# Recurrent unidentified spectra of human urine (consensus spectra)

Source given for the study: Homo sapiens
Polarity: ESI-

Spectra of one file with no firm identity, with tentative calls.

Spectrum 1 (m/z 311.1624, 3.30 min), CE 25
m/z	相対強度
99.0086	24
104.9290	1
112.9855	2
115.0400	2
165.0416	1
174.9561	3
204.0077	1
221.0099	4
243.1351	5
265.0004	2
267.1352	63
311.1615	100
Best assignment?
Tentative formulas, best first: C15H23N2O5- (score 0.53, explains 60%); C13H28O6P- (score 0.22, explains 59%). Top candidate: [M-H]- of C15H24N2O5. If C15H23N2O5-: peaks explained: 267.1352 C13H19N2O4-, 243.1351 C11H19N2O4-, 99.0086 C4H3O3-.

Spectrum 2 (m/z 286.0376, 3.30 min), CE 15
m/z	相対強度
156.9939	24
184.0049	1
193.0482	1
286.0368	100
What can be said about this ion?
C9H13NNaO6S-; most likely C9H15NO6S as [M+Na-2H]-. No structure assigned. Another ion of the same compound would help confirm this. (p = 0.75).
Peaks:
- 286.0368 precursor
- 193.0482 C8H10NaO4- (loss of CH3NO2S)
- 156.9939 C4H6NaO3S-

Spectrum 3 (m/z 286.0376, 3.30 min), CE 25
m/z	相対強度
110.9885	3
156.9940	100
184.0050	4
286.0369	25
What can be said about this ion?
C9H13NNaO6S-; most likely C9H15NO6S as [M+Na-2H]-. No structure assigned. Another ion of the same compound would help confirm this. (p = 0.75).
Peaks:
- 286.0369 precursor
- 184.0050 C5H7NNaO3S-
- 156.9940 C4H6NaO3S-

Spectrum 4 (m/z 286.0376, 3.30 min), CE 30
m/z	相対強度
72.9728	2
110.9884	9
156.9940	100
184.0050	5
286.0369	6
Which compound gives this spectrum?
C9H13NNaO6S-; most likely C9H15NO6S as [M+Na-2H]-. No structure assigned. Another ion of the same compound would help confirm this. (p = 0.73).
Peaks:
- 286.0369 precursor
- 184.0050 C5H7NNaO3S-
- 156.9940 C4H6NaO3S-
- 110.9884 C3H4NaOS-

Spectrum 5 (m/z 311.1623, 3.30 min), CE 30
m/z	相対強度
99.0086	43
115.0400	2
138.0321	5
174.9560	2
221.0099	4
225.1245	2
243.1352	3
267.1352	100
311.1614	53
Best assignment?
Tentative formulas, best first: C15H23N2O5- (score 0.73, explains 73%); C13H28O6P- (score 0.23, explains 70%). Top candidate: [M-H]- of C15H24N2O5. If C15H23N2O5-: peaks explained: 267.1352 C13H19N2O4-, 99.0086 C4H3O3-.

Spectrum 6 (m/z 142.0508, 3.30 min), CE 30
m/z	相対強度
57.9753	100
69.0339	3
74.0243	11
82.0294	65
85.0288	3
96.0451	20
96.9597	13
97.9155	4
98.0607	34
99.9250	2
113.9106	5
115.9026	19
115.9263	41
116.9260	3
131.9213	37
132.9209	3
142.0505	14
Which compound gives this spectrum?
Ion formula probably C6H8NO3-.

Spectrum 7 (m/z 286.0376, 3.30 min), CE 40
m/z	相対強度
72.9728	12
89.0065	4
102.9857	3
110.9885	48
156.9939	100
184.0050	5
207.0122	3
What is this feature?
C9H13NNaO6S-; most likely C9H15NO6S as [M+Na-2H]-. No structure assigned. Another ion of the same compound would help confirm this. (p = 0.74).
Peaks:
- 184.0050 C5H7NNaO3S-
- 156.9939 C4H6NaO3S-
- 110.9885 C3H4NaOS-
- 72.9728 H2NaOS-

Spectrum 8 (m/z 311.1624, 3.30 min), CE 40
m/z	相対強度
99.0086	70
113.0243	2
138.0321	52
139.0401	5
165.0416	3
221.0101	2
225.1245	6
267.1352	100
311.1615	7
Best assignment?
Low-mass fragments fit 99.0086 C4H3O3-. Tentative formulas, best first: C13H28O6P- (score 0.39, explains 77%); C15H23N2O5- (score 0.27, explains 78%).

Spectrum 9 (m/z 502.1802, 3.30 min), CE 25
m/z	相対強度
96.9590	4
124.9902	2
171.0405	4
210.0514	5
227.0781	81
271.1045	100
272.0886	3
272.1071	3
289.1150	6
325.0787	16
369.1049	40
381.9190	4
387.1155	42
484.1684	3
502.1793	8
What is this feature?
Unknown.

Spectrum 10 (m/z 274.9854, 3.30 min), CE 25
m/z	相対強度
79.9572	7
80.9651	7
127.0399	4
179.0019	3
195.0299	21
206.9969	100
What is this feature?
C9H7O8S-; most likely C9H8O8S as [M-H]-. No structure assigned. This scan alone may not settle the call. (p = 0.90).
Peaks:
- 195.0299 C9H7O5- (loss of SO3)
- 127.0399 C6H7O3-
- 80.9651 HO3S-

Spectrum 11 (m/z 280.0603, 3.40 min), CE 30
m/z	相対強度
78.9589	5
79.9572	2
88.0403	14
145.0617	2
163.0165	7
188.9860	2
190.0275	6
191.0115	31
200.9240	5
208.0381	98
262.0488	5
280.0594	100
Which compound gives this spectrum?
Tentative formulas, best first: C9H15NO7P- (score 0.71, explains 78%). Top candidate: [M-H]- of C9H16NO7P. If C9H15NO7P-: fragments: 262.0488 C9H13NO6P-, 208.0381 C6H11NO5P-, 191.0115 C6H8O5P-, 190.0275 C6H9NO4P-, 163.0165 C5H8O4P-, 88.0403 C3H6NO2-, 78.9589 O3P-.

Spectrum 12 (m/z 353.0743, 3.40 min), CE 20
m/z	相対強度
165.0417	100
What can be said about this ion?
Ion formula probably C11H12F3N4O6-. Another ion of the same compound would help confirm this. (p = 0.72)

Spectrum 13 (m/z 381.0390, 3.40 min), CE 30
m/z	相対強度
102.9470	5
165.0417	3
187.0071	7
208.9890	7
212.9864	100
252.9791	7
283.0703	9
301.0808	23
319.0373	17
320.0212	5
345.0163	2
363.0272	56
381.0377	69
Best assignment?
Losses from the precursor: H2O to 363.0272, SO3 to 301.0808. Tentative formulas, best first: C15H13N2O8S- (score 0.26, explains 94%).

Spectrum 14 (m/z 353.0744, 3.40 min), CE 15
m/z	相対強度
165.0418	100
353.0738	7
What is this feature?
Ion formula probably C11H12F3N4O6-. Another ion of the same compound would help confirm this. (p = 0.72)

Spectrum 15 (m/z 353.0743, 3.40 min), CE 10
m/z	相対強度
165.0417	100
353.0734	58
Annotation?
Ion formula probably C11H12F3N4O6-. Another ion of the same compound would help confirm this. (p = 0.72)

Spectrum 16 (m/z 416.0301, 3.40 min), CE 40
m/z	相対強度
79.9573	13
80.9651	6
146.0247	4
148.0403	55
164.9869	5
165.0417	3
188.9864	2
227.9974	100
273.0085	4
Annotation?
Tentative formulas, best first: C15H14NO11S- (score 0.79, explains 97%). Top candidate: [M-H]- of C15H15NO11S. If C15H14NO11S-: assigned ions: 273.0085 C10H9O7S-, 227.9974 C8H6NO5S-, 164.9869 C4H5O5S-, 148.0403 C8H6NO2-, 80.9651 HO3S-.
